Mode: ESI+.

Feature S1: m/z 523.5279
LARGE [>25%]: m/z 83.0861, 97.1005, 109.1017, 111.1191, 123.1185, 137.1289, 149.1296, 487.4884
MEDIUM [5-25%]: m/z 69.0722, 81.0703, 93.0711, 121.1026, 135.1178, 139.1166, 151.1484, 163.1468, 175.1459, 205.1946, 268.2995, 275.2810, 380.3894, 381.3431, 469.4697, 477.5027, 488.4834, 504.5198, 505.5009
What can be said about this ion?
Tentative composition C34H68NO2+. The selected precursor is its M+1 isotope peak. (p = 0.79). Elutes at 12.5 min.

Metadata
Source given for the study: food metagenome
Acquired on: maXis
Food description: green lentils uncooked
Extract: ethanol
Method: C18 RP-UHPLC, positive mode LC-MS/MS, Bruker maXis Impact
Material: Lentils_dry_cooked_NS_as_to_fat_added_in_cooking
Project: GFOP - Food - Plate22 grain complex
Tags: Global FoodOmics, GFOP, grain, complex, metabolome, microbiome
MassIVE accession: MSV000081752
